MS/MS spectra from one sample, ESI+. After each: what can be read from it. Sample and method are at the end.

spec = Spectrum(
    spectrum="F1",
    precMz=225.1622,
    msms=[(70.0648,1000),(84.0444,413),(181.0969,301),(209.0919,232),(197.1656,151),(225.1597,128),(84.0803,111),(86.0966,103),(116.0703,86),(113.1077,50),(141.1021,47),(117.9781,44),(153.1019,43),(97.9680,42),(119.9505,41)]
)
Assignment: Likely formula C12H20N2O2 ([M+H]+, ion C12H21N2O2+). Retention time: 9.1 min.
Peaks: 70.0648 C4H8N+; 84.0444 C4H6NO+; 84.0803 C5H10N+; 86.0966 C5H12N+; 113.1077 C6H13N2+; 116.0703 C5H10NO2+; 141.1021 C7H13N2O+ (C5H8O lost); 153.1019 C8H13N2O+ (C4H8O lost); 181.0969 C9H13N2O2+ (C3H8 lost); 197.1656 C11H21N2O+ (CO lost); 225.1597 precursor

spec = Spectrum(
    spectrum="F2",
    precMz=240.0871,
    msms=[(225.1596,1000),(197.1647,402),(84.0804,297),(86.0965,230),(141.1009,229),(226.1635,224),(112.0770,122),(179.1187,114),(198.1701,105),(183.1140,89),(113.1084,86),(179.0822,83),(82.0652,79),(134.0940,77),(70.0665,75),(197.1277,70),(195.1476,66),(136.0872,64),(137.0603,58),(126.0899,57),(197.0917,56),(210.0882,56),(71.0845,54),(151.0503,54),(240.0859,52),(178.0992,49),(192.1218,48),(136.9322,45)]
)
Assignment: Low-mass fragments fit 86.0965 C5H12N+, 84.0804 C5H10N+, 82.0652 C5H8N+, 71.0845 C5H11+. Retention time: 8.7 min.

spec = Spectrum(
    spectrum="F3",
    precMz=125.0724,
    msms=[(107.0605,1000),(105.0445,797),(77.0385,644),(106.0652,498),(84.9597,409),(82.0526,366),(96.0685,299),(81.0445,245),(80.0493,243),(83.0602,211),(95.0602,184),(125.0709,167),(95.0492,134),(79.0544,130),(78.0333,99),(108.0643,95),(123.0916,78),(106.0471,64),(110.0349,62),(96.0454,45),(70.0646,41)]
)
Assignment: Ion formula C6H9N2O+; adduct and structure open. Retention time: 8.3 min.

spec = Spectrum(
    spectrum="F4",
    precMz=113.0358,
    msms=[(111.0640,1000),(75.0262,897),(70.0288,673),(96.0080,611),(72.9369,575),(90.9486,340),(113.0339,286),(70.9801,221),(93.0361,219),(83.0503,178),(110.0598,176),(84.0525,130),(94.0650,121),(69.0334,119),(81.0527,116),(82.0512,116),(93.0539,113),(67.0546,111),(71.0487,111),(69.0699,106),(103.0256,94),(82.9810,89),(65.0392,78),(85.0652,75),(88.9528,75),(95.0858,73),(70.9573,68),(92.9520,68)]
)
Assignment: Likely formula C4H4N2O2 ([M+H]+, ion C4H5N2O2+). Some main peaks are unassigned, so the spectrum may be mixed. Retention time: 8.4 min.

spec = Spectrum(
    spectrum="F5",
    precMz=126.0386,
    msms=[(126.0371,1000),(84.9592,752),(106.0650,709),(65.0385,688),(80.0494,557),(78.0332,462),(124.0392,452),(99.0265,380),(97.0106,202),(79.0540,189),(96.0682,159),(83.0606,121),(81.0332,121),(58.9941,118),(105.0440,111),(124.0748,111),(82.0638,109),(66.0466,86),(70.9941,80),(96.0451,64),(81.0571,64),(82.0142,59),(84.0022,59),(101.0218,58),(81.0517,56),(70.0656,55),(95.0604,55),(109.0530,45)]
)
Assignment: Ion formula probably C6H8NS+. Retention time: 8.6 min.
Peaks: 58.9941 C2H3S+ (C4H5N lost); 65.0385 C5H5+ (CH3NS lost); 70.9941 C3H3S+ (C3H5N lost); 78.0332 C5H4N+ (CH4S lost); 79.0540 C6H7+ (HNS lost); 80.0494 C5H6N+ (CH2S lost); 97.0106 C5H5S+ (CH3N lost); 99.0265 C5H7S+ (HCN lost); 126.0371 precursor

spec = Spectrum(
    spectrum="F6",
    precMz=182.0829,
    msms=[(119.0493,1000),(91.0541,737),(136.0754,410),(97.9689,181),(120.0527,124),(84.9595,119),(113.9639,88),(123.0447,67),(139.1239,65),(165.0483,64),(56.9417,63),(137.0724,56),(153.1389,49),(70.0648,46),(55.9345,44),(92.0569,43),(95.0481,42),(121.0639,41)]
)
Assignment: [M+H]+ of C9H11NO3; best candidate, uncertain: Tyrosine, NC(Cc1ccc(O)cc1)C(=O)O. Likely class: Carboxylic acids and derivatives. Retention time: 8.6 min.
Ranked candidates for C9H11NO3 [M+H]+: 50% Tyrosine, NC(Cc1ccc(O)cc1)C(=O)O; 27% o-Tyrosine, NC(Cc1ccccc1O)C(=O)O; 23% not listed
Peaks: 70.0648 C4H8N+; 91.0541 C7H7+ (C2H5NO3 lost); 95.0481 C6H7O+ (C3H5NO2 lost); 119.0493 C8H7O+ (CH5NO2 lost); 121.0639 C8H9O+ (CH3NO2 lost); 123.0447 C7H7O2+ (C2H5NO lost); 136.0754 C8H10NO+ (CH2O2 lost)

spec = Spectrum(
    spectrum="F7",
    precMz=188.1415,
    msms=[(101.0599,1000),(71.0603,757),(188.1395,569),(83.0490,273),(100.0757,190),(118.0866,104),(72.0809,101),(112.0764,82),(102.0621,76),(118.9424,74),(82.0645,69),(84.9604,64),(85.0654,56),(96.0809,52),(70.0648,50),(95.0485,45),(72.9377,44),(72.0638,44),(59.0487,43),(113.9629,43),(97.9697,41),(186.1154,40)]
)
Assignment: Likely formula C8H17N3O2 ([M+H]+, ion C8H18N3O2+). Retention time: 8.4 min.
Peaks: 59.0487 C3H7O+; 70.0648 C4H8N+; 71.0603 C3H7N2+; 72.0809 C4H10N+; 82.0645 C5H8N+; 83.0490 C5H7O+; 85.0654 C5H9O+; 95.0485 C6H7O+ (C2H11N3O lost); 96.0809 C6H10N+ (C2H8N2O2 lost); 100.0757 C5H10NO+ (C3H8N2O lost); 101.0599 C5H9O2+ (C3H9N3 lost); 112.0764 C6H10NO+ (C2H8N2O lost); 118.0866 C5H12NO2+ (C3H6N2 lost); 188.1395 precursor

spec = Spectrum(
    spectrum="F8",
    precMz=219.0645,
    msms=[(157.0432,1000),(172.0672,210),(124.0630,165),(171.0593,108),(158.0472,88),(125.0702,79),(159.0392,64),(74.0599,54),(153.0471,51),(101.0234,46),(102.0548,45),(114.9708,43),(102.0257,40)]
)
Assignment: Neutral losses: CH4S to 171.0593. Low-mass fragments fit 74.0599 C3H8NO+. Ranked ion formulas (unconfirmed): C8H15N2OS2+, score 0.22. Retention time: 8.3 min.

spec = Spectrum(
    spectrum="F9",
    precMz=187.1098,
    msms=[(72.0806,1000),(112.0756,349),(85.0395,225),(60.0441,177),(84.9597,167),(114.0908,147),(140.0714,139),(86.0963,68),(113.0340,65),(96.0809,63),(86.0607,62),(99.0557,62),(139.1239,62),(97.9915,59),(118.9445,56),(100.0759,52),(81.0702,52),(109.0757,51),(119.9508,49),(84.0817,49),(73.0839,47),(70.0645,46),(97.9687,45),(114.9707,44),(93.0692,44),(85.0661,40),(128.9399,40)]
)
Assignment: Likely formula C8H14N2O3 ([M+H]+, ion C8H15N2O3+). Retention time: 8.7 min.
Ranked candidates for C8H14N2O3 [M+H]+: 31% 3-(hydroxymethyl)-6-propan-2-ylpiperazine-2,5-dione, CC(C)C1NC(=O)C(CO)NC1=O; 69% not listed
Peaks: 60.0441 C2H6NO+; 70.0645 C4H8N+; 72.0806 C4H10N+; 81.0702 C6H9+; 84.0817 C5H10N+; 85.0395 C3H5N2O+; 86.0607 C4H8NO+; 86.0963 C5H12N+; 93.0692 C7H9+ (CH6N2O3 lost); 96.0809 C6H10N+ (C2H5NO3 lost); 99.0557 C4H7N2O+ (C4H8O2 lost); 100.0759 C5H10NO+ (C3H5NO2 lost); 109.0757 C6H9N2+ (C2H6O3 lost); 112.0756 C6H10NO+ (C2H5NO2 lost); 113.0340 C4H5N2O2+ (C4H10O lost); 114.0908 C6H12NO+ (C2H3NO2 lost); 140.0714 C7H10NO2+ (CH5NO lost)

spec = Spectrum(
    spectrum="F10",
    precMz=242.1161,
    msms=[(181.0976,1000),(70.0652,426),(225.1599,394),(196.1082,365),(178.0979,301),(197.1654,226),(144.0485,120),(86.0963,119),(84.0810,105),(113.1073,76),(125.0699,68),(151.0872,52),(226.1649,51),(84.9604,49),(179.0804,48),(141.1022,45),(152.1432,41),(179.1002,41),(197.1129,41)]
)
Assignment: Ion formula probably C10H16N3O4+. Retention time: 8.6 min.
Peaks: 70.0652 C4H8N+; 84.0810 C5H10N+; 86.0963 C5H12N+; 113.1073 C6H13N2+; 125.0699 C6H9N2O+; 141.1022 C7H13N2O+; 151.0872 C8H11N2O+ (C2H5NO3 lost); 178.0979 C9H12N3O+ (CH2O2 + H2O lost); 179.0804 C9H11N2O2+ (CH5NO2 lost); 181.0976 C9H13N2O2+ (CH3NO2 lost); 196.1082 C9H14N3O2+ (CH2O2 lost)

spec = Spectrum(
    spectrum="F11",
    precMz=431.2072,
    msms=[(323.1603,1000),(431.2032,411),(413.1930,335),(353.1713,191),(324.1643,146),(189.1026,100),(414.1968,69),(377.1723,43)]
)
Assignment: Neutral losses: H2O to 413.1930. Ranked ion formulas (unconfirmed): C19H31N2O9+, score 0.66. If right, neutral C19H30N2O9, [M+H]+. Under C19H31N2O9+: fragment formulas: 413.1930 C19H29N2O8+, 377.1723 C19H25N2O6+, 353.1713 C17H25N2O6+, 323.1603 C16H23N2O5+, 189.1026 C11H13N2O+. Retention time: 9.1 min.

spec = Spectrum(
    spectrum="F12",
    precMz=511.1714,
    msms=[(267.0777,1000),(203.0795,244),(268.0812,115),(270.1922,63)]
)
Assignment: Ion formula probably C20H32N4NaO6S2+. Likely class: Carboxylic acids and derivatives. Retention time: 8.9 min.
Peaks: 203.0795 C9H12N2NaO2+

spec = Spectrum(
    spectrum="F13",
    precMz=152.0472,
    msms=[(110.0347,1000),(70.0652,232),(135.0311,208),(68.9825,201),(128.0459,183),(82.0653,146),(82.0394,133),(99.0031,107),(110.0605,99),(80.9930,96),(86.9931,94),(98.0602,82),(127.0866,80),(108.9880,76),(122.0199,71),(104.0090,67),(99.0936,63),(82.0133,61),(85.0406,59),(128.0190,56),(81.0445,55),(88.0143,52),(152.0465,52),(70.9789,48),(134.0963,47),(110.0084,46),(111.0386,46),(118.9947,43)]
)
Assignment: Ion formula probably C6H6N3O2+. Retention time: 8.3 min.
Peaks: 81.0445 C4H5N2+ (C2HNO2 lost); 82.0394 C3H4N3+ (C3H2O2 lost); 85.0406 C3H5N2O+ (C3HNO lost); 110.0347 C4H4N3O+ (C2H2O lost); 152.0465 precursor

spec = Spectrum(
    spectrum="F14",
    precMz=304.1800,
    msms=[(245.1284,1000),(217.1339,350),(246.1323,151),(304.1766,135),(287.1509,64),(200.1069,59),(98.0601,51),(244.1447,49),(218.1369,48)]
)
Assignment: [M+H]+ of C15H21N5O2; a weak lead is N=C(N)NCCCC1NC(=O)C(Cc2ccccc2)NC1=O or something close to it. Likely class: Carboxylic acids and derivatives. Retention time: 8.7 min.
Ranked candidates for C15H21N5O2 [M+H]+: 44% N=C(N)NCCCC1NC(=O)C(Cc2ccccc2)NC1=O; 56% not listed
Peaks: 98.0601 C5H8NO+; 200.1069 C13H14NO+; 217.1339 C13H17N2O+ (C2H5N3O lost); 244.1447 C14H18N3O+ (CH4N2O lost); 245.1284 C14H17N2O2+ (CH5N3 lost); 287.1509 C15H19N4O2+ (NH3 lost); 304.1766 precursor

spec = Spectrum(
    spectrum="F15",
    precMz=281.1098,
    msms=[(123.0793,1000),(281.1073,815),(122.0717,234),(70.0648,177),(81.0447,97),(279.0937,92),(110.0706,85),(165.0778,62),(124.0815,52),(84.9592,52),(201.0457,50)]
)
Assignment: [M+H]+ of C12H16N4O2S; best candidate, uncertain: Cc1ncc(Cn2c(C)c(CCO)sc2=O)c(N)n1. Retention time: 9.0 min.
Ranked candidates for C12H16N4O2S [M+H]+: 62% Cc1ncc(Cn2c(C)c(CCO)sc2=O)c(N)n1; 38% not listed
Peaks: 70.0648 C4H8N+; 81.0447 C4H5N2+; 110.0706 C5H8N3+; 122.0717 C6H8N3+; 123.0793 C6H9N3+•; 165.0778 C7H9N4O+; 281.1073 precursor

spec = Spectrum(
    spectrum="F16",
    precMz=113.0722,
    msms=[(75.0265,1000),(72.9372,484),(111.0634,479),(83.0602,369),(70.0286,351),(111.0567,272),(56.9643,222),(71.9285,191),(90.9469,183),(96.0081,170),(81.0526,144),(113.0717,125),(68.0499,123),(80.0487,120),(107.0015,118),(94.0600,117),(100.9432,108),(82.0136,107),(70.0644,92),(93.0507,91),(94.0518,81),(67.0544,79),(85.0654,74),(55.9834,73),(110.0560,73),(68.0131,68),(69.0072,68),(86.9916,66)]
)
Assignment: Ion formula probably C5H9N2O+. Some main peaks are unassigned, so the spectrum may be mixed. Retention time: 8.4 min.

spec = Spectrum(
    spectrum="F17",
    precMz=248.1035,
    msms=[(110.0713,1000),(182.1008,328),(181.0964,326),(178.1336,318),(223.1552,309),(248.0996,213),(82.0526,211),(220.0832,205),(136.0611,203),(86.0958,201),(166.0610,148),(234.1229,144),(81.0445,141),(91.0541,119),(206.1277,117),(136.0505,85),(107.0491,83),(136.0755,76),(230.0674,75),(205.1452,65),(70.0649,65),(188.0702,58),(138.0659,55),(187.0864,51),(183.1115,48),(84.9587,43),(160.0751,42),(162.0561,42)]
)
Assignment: Ion formula probably C10H15N3NaO3+. This ion alone may not settle the call. Retention time: 8.5 min.
Peaks: 70.0649 C4H8N+; 81.0445 C4H5N2+; 86.0958 C5H12N+; 91.0541 C7H7+; 107.0491 C7H7O+; 110.0713 C5H8N3+; 136.0505 C6H6N3O+; 136.0755 C8H10NO+; 160.0751 C10H10NO+ (H5N2NaO2 lost); 162.0561 C9H8NO2+ (CH7N2NaO lost); 166.0610 C7H8N3O2+ (C3H7NaO lost); 181.0964 C9H13N2O2+ (CH2NNaO lost); 220.0832 C9H13N2NaO3+•; 248.0996 precursor

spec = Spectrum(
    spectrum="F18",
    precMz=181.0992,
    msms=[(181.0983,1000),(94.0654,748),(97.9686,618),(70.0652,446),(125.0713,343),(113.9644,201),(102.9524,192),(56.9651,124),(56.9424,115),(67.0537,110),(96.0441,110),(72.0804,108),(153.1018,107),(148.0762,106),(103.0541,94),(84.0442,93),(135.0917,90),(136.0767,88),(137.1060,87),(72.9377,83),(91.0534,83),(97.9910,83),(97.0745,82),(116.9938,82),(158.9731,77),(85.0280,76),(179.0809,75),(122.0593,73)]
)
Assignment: Ion formula probably C9H13N2O2+. Retention time: 8.4 min.
Peaks: 67.0537 C5H7+; 70.0652 C4H8N+; 72.0804 C4H10N+; 84.0442 C4H6NO+ (C5H7NO lost); 85.0280 C4H5O2+ (C5H8N2 lost); 91.0534 C7H7+ (C2H6N2O2 lost); 94.0654 C6H8N+ (C3H5NO2 lost); 96.0441 C5H6NO+ (C4H7NO lost); 103.0541 C8H7+ (CH6N2O2 lost); 122.0593 C7H8NO+ (C2H5NO lost); 125.0713 C6H9N2O+ (C3H4O lost); 135.0917 C8H11N2+ (CH2O2 lost); 136.0767 C8H10NO+ (CH3NO lost); 153.1018 C8H13N2O+ (CO lost); 181.0983 precursor

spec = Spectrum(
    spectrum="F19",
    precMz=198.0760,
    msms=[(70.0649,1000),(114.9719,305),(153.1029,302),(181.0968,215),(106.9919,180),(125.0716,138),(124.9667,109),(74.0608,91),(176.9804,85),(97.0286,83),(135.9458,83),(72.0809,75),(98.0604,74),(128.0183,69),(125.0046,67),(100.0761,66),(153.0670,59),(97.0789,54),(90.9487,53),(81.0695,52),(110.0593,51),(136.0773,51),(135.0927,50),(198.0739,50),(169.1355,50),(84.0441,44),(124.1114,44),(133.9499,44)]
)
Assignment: Low-mass fragments fit 125.0716 C6H9N2O+, 81.0695 C6H9+, 74.0608 C3H8NO+, 72.0809 C4H10N+, 70.0649 C4H8N+. Retention time: 8.3 min.

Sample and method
Organism or sample type: Nocardia
MS platform: maXis
Preparation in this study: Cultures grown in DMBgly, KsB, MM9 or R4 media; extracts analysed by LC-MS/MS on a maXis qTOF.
Medium: MM9
Strain: IFM0406
Data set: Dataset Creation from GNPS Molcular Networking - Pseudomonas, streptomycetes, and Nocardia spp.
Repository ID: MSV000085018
